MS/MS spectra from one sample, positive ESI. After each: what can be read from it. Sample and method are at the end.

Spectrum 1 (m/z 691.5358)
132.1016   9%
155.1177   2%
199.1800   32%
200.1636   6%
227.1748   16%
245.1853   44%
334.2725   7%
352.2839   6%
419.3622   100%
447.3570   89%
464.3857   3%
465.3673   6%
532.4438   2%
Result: Ion formula probably C39H71N4O6+. tR 12.3 min.
Peak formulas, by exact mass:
  465.3673 C27H49N2O4+
  447.3570 C27H47N2O3+
  419.3622 C26H47N2O2+
  352.2839 C21H38NO3+
  334.2725 C21H36NO2+
  245.1853 C12H25N2O3+
  227.1748 C12H23N2O2+
  200.1636 C11H22NO2+
  199.1800 C11H23N2O+
  132.1016 C6H14NO2+

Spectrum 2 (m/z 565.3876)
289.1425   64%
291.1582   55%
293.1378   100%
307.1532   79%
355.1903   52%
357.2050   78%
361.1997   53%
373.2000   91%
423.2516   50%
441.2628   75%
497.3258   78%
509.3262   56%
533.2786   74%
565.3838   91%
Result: Likely formula C36H52O5 ([M+H]+, ion C36H53O5+). Class: Prenol lipids. tR 12.4 min.
Ranked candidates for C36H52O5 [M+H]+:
  CCC(C)C(=O)C12C(=O)C3=C(OC(C)(C)C4OC34)C(CC=C(C)C)(CC(CC=C(C)C)C1(C)CCC=C(C)C)C2=O (in silico): 0.10
  CCC(C)C(=O)C12C(=O)C3(CC=C(C)CCC=C(C)C)CC(C(C4OC4(C)C)C(CC=C(C)C)(C3=O)C1=O)C2(C)C: 0.04
  something else: 0.86
Peak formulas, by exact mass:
  565.3838 C36H53O5+ precursor
  509.3262 C32H45O5+
  497.3258 C31H45O5+
  441.2628 C27H37O5+
  423.2516 C27H35O4+
  373.2000 C22H29O5+
  361.1997 C21H29O5+
  357.2050 C22H29O4+
  355.1903 C22H27O4+
  307.1532 C17H23O5+
  293.1378 C16H21O5+
  291.1582 C17H23O4+
  289.1425 C17H21O4+

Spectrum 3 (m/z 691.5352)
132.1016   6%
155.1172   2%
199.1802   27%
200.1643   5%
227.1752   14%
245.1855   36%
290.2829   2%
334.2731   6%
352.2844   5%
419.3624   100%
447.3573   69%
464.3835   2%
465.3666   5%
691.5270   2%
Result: Ion formula probably C39H71N4O6+. tR 12.5 min.
Peak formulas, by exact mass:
  691.5270 C39H71N4O6+ precursor
  465.3666 C27H49N2O4+
  447.3573 C27H47N2O3+
  419.3624 C26H47N2O2+
  352.2844 C21H38NO3+
  334.2731 C21H36NO2+
  245.1855 C12H25N2O3+
  227.1752 C12H23N2O2+
  200.1643 C11H22NO2+
  199.1802 C11H23N2O+
  132.1016 C6H14NO2+

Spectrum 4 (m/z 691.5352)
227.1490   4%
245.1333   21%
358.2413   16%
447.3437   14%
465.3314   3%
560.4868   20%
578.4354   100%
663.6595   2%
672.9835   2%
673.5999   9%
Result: Reads as inorganic or metal-containing ion. A better scan would help confirm this. tR 12.5 min.

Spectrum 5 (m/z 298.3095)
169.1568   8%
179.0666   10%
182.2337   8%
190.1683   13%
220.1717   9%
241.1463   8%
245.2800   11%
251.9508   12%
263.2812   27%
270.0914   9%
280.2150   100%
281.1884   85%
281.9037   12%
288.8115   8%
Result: Ion formula probably C19H40NO+. Much of the strong signal is not assigned to this ion. tR 12.6 min.

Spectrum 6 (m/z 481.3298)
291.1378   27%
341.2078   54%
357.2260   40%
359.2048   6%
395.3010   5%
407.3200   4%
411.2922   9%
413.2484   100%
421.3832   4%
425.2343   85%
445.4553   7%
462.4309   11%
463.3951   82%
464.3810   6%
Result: Ion formula probably C31H45O4+. A better scan would help confirm this. Much of the strong signal is not assigned to this ion. tR 12.4 min.

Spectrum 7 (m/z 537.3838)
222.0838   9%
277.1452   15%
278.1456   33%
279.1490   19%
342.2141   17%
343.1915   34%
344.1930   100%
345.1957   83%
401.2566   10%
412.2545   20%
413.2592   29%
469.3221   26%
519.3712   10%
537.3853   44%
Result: Ion formula probably C35H51O4+. The selected precursor is its M+2 isotope peak. tR 12.2 min.

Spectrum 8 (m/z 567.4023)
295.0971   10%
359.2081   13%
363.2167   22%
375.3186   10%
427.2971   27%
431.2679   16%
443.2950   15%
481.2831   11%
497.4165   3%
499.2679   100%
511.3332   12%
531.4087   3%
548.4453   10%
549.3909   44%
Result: Ion formula probably C36H55O5+. Much of the strong signal is not assigned to this ion. tR 12.6 min.

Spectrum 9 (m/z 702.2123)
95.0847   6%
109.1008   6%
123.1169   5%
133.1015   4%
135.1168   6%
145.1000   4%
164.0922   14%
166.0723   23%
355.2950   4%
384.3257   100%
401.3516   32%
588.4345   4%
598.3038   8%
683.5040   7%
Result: By mass alone: 135.1168 C10H15+, 123.1169 C9H15+, 109.1008 C8H13+, 95.0847 C7H11+. tR 12.3 min.

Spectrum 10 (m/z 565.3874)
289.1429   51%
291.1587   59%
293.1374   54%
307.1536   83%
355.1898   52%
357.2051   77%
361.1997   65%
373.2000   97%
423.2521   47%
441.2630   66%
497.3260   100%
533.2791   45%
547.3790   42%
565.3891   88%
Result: Likely formula C36H52O5 ([M+H]+, ion C36H53O5+). Class: Prenol lipids. tR 12.6 min.
Peak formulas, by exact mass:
  565.3891 C36H53O5+ precursor
  547.3790 C36H51O4+
  497.3260 C31H45O5+
  441.2630 C27H37O5+
  423.2521 C27H35O4+
  373.2000 C22H29O5+
  361.1997 C21H29O5+
  357.2051 C22H29O4+
  355.1898 C22H27O4+
  307.1536 C17H23O5+
  293.1374 C16H21O5+
  291.1587 C17H23O4+
  289.1429 C17H21O4+

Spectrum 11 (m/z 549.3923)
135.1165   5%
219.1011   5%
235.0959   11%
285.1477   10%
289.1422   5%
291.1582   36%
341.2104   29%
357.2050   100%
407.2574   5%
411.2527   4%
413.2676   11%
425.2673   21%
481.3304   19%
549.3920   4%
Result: Ion formula probably C36H53O4+. Class: Prenol lipids. tR 12.3 min.
Peak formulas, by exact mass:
  549.3920 C36H53O4+ precursor
  481.3304 C31H45O4+
  425.2673 C27H37O4+
  413.2676 C26H37O4+
  411.2527 C26H35O4+
  407.2574 C27H35O3+
  357.2050 C22H29O4+
  341.2104 C22H29O3+
  291.1582 C17H23O4+
  289.1422 C17H21O4+
  285.1477 C18H21O3+
  235.0959 C13H15O4+
  219.1011 C13H15O3+
  135.1165 C10H15+

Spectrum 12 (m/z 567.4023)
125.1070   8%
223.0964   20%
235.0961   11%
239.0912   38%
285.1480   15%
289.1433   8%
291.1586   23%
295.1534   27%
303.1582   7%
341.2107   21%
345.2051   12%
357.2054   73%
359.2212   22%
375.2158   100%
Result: Likely formula C36H54O5 ([M+H]+, ion C36H55O5+). Class: Prenol lipids. tR 12.6 min.
Ranked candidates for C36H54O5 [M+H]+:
  CCC(C)C(=O)C12C(=O)C3(CC=C(C)CCC=C(C)C)CC(CC(C(C)(C)O)C(CC=C(C)C)(C3=O)C1=O)C2(C)C: 0.06
  CCC(C)C(=O)C1C(=O)C2(CC=C(C)C)OC(=O)C(CC=C(C)CCC=C(C)C)(CC(CC=C(C)C)C1(C)C)C2=O: 0.04
  something else: 0.90
Peak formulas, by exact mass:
  375.2158 C22H31O5+
  359.2212 C22H31O4+
  357.2054 C22H29O4+
  345.2051 C21H29O4+
  341.2107 C22H29O3+
  303.1582 C18H23O4+
  295.1534 C16H23O5+
  291.1586 C17H23O4+
  289.1433 C17H21O4+
  285.1480 C18H21O3+
  239.0912 C12H15O5+
  235.0961 C13H15O4+
  223.0964 C12H15O4+

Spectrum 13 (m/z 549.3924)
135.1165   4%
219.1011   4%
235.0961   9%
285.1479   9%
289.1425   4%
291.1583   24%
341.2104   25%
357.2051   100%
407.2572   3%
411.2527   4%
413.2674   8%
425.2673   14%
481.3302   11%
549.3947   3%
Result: Ion formula probably C36H53O4+. Class: Prenol lipids. tR 12.5 min.
Peak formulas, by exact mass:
  549.3947 C36H53O4+ precursor
  481.3302 C31H45O4+
  425.2673 C27H37O4+
  413.2674 C26H37O4+
  411.2527 C26H35O4+
  357.2051 C22H29O4+
  341.2104 C22H29O3+
  291.1583 C17H23O4+
  285.1479 C18H21O3+
  235.0961 C13H15O4+
  135.1165 C10H15+

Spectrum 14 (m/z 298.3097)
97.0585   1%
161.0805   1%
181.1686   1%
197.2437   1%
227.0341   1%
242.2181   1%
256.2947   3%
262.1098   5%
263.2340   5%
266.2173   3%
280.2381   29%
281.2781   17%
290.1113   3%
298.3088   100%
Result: Ion formula probably C19H40NO+. tR 12.4 min.

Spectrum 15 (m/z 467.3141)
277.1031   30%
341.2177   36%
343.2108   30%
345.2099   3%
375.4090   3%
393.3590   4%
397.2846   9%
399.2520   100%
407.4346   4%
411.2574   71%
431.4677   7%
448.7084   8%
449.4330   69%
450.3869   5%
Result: Ion formula probably C30H43O4+. A better scan would help confirm this. Much of the strong signal is not assigned to this ion. tR 12.4 min.

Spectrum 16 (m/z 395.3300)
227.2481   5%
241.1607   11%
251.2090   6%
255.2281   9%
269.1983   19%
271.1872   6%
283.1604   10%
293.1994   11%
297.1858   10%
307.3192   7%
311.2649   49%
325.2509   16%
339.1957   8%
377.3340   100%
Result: Ion formula C28H43O+; adduct and structure open. A better scan would help confirm this. Much of the strong signal is not assigned to this ion. tR 12.2 min.

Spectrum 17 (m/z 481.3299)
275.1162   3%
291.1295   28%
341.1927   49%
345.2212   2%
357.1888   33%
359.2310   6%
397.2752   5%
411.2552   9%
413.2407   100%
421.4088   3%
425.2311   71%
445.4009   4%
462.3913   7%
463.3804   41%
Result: Ion formula probably C31H45O4+. A better scan would help confirm this. Much of the strong signal is not assigned to this ion. tR 12.5 min.

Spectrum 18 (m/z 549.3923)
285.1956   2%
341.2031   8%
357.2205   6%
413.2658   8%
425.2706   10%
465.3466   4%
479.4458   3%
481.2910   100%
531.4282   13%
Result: Ion formula probably C36H53O4+. A better scan would help confirm this. Much of the strong signal is not assigned to this ion. tR 12.3 min.

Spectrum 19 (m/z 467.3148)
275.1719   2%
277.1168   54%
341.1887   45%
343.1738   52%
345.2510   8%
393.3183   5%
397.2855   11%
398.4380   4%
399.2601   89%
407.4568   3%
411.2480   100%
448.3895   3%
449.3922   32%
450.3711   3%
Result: Ion formula probably C30H43O4+. Possibly formed in the source. Much of the strong signal is not assigned to this ion. tR 12.2 min.

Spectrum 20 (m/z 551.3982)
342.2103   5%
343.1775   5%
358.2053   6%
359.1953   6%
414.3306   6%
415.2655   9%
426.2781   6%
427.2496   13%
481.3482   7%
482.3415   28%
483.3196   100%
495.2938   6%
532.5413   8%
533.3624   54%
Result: Ion formula probably C36H53O4+. The selected precursor is its M+2 isotope peak. tR 12.5 min.

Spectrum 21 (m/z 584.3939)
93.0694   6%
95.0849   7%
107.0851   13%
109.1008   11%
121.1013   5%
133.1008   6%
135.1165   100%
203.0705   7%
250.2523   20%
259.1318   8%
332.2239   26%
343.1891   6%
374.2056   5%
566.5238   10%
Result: By mass alone: 135.1165 C10H15+, 133.1008 C10H13+, 121.1013 C9H13+, 109.1008 C8H13+, 107.0851 C8H11+, 95.0849 C7H11+, 93.0694 C7H9+. tR 12.3 min.

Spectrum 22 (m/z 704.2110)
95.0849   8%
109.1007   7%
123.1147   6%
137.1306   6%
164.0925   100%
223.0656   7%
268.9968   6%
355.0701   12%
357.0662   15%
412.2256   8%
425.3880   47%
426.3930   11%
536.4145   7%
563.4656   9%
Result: By mass alone: 109.1007 C8H13+, 95.0849 C7H11+. tR 12.3 min.

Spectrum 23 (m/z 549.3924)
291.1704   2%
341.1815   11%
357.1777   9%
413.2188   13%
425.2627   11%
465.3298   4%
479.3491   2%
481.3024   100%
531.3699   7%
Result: Ion formula probably C36H53O4+. A better scan would help confirm this. Much of the strong signal is not assigned to this ion. tR 12.5 min.

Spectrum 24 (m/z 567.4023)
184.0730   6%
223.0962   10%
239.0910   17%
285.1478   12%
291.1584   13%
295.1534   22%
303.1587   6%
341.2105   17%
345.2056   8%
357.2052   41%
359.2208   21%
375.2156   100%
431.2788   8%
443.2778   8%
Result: Likely formula C36H54O5 ([M+H]+, ion C36H55O5+). Class: Prenol lipids. tR 12.4 min.
Ranked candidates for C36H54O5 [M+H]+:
  CCC(C)C(=O)C12C(=O)C3(CC=C(C)CCC=C(C)C)CC(CC(C(C)(C)O)C(CC=C(C)C)(C3=O)C1=O)C2(C)C: 0.06
  CCC(C)C(=O)C1C(=O)C2(CC=C(C)C)OC(=O)C(CC=C(C)CCC=C(C)C)(CC(CC=C(C)C)C1(C)C)C2=O: 0.04
  something else: 0.90
Peak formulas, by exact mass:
  443.2778 C27H39O5+
  431.2788 C26H39O5+
  375.2156 C22H31O5+
  359.2208 C22H31O4+
  357.2052 C22H29O4+
  345.2056 C21H29O4+
  341.2105 C22H29O3+
  303.1587 C18H23O4+
  295.1534 C16H23O5+
  291.1584 C17H23O4+
  285.1478 C18H21O3+
  239.0910 C12H15O5+
  223.0962 C12H15O4+

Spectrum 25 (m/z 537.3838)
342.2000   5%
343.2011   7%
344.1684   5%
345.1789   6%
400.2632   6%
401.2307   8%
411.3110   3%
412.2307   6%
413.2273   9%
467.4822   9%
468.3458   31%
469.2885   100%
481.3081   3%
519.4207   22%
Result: Ion formula probably C35H51O4+. The selected precursor is its M+2 isotope peak. tR 12.2 min.

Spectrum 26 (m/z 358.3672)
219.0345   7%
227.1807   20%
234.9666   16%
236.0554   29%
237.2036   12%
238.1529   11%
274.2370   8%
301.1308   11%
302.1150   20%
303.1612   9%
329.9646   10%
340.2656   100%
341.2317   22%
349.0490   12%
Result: Ion formula probably C22H48NO2+. tR 12.6 min.

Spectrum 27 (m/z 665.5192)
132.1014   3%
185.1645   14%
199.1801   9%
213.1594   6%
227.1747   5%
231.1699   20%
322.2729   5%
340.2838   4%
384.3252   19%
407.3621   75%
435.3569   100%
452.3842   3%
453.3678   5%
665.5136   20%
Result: Likely formula C37H68N4O6 ([M+H]+, ion C37H69N4O6+). tR 12.4 min.
Peak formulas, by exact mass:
  665.5136 C37H69N4O6+ precursor
  453.3678 C26H49N2O4+
  435.3569 C26H47N2O3+
  407.3621 C25H47N2O2+
  384.3252 C26H42NO+
  322.2729 C20H36NO2+
  231.1699 C11H23N2O3+
  227.1747 C12H23N2O2+
  213.1594 C11H21N2O2+
  199.1801 C11H23N2O+
  185.1645 C10H21N2O+

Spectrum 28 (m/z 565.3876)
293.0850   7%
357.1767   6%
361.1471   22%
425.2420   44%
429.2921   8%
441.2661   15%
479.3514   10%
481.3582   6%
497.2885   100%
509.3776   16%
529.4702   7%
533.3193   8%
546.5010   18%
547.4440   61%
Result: Ion formula probably C36H53O5+. A better scan would help confirm this. Much of the strong signal is not assigned to this ion. tR 12.4 min.

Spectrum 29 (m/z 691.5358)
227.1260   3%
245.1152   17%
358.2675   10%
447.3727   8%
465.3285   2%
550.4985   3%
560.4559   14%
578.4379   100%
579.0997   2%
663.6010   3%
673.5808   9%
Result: Reads as inorganic or metal-containing ion. A better scan would help confirm this. tR 12.3 min.

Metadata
Source given for the study: soil microbial community
Mass spectrometer: LTQ Orbitrap Velos Pro
Time: 90 min after wet-up
Method: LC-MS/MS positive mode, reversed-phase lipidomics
Material: arid grassland soil
Treatment: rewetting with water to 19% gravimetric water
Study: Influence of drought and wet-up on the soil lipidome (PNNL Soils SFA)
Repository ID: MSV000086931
